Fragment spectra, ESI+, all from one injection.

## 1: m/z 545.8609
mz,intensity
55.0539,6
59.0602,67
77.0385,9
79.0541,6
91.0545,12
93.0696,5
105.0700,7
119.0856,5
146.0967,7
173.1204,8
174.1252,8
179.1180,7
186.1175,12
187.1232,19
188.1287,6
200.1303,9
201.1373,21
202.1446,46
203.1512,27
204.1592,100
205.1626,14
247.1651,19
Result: Fragments with one fitting formula: 119.0856 C9H11+, 105.0700 C8H9+, 91.0545 C7H7+, 79.0541 C6H7+, 77.0385 C6H5+, 59.0602 C2H7N2+, 55.0539 C4H7+. RT 618 s.

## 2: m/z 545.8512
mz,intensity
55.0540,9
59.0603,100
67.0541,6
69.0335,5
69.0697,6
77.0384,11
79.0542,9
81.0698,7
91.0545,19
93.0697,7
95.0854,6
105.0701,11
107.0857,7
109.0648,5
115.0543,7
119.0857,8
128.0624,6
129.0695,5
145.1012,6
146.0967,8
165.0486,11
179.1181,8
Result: Fragments with one fitting formula: 119.0857 C9H11+, 105.0701 C8H9+, 93.0697 C7H9+, 91.0545 C7H7+, 79.0542 C6H7+, 77.0384 C6H5+, 59.0603 C2H7N2+, 55.0540 C4H7+. Commonly read as 91.0545 (benzyl or tropylium), though other structures fit. RT 605 s.

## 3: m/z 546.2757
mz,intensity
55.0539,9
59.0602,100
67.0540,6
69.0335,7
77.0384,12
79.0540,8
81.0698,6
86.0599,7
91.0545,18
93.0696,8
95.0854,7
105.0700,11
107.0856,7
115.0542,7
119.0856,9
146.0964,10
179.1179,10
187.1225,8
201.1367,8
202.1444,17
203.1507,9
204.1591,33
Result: Fragments with one fitting formula: 119.0856 C9H11+, 105.0700 C8H9+, 93.0696 C7H9+, 91.0545 C7H7+, 79.0540 C6H7+, 77.0384 C6H5+, 59.0602 C2H7N2+, 55.0539 C4H7+. Commonly read as 91.0545 (benzyl or tropylium), though other structures fit. RT 617 s.

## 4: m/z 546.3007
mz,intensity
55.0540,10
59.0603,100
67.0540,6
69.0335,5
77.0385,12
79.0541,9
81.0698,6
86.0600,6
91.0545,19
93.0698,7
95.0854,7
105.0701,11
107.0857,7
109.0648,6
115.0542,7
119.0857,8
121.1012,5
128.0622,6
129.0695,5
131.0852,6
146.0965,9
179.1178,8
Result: Fragments with one fitting formula: 119.0857 C9H11+, 105.0701 C8H9+, 93.0698 C7H9+, 91.0545 C7H7+, 79.0541 C6H7+, 77.0385 C6H5+, 59.0603 C2H7N2+, 55.0540 C4H7+. Commonly read as 91.0545 (benzyl or tropylium), though other structures fit. RT 615 s.

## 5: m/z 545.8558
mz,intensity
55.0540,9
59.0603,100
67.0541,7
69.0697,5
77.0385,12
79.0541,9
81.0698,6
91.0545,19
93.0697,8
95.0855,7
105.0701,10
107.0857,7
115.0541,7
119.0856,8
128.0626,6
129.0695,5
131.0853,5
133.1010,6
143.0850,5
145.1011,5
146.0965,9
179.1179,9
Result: Fragments with one fitting formula: 119.0856 C9H11+, 105.0701 C8H9+, 93.0697 C7H9+, 91.0545 C7H7+, 79.0541 C6H7+, 77.0385 C6H5+, 59.0603 C2H7N2+, 55.0540 C4H7+. Commonly read as 91.0545 (benzyl or tropylium), though other structures fit. RT 613 s.

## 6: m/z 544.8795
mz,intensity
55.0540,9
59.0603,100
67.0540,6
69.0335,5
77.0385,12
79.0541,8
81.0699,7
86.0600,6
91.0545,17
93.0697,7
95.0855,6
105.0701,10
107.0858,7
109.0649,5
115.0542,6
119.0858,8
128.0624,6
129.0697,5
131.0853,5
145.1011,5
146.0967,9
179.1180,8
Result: Fragments with one fitting formula: 119.0858 C9H11+, 107.0858 C8H11+, 105.0701 C8H9+, 91.0545 C7H7+, 79.0541 C6H7+, 77.0385 C6H5+, 59.0603 C2H7N2+, 55.0540 C4H7+. Commonly read as 91.0545 (benzyl or tropylium), though other structures fit. RT 615 s.

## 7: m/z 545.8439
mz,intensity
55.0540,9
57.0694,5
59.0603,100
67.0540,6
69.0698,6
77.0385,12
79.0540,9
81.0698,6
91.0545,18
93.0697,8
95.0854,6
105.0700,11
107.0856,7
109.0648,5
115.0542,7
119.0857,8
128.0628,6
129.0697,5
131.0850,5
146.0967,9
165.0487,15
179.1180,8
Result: Fragments with one fitting formula: 119.0857 C9H11+, 105.0700 C8H9+, 93.0697 C7H9+, 91.0545 C7H7+, 79.0540 C6H7+, 77.0385 C6H5+, 59.0603 C2H7N2+, 55.0540 C4H7+. Commonly read as 91.0545 (benzyl or tropylium), though other structures fit. RT 608 s.

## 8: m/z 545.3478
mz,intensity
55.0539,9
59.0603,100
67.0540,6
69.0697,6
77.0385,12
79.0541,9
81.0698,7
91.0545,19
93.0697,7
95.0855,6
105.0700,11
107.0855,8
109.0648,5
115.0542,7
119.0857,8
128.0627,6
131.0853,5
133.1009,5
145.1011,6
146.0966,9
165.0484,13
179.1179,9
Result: Fragments with one fitting formula: 119.0857 C9H11+, 107.0855 C8H11+, 105.0700 C8H9+, 91.0545 C7H7+, 79.0541 C6H7+, 77.0385 C6H5+, 59.0603 C2H7N2+, 55.0539 C4H7+. Commonly read as 91.0545 (benzyl or tropylium), though other structures fit. Formula candidates: C33H45N4O3+, score 0.09. RT 609 s.

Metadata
Organism listed for the study: Water
Study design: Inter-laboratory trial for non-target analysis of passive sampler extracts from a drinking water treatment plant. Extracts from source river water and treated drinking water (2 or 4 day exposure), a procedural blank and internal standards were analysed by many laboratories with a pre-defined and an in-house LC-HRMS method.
Material: drinking water passive sampler extract
Method: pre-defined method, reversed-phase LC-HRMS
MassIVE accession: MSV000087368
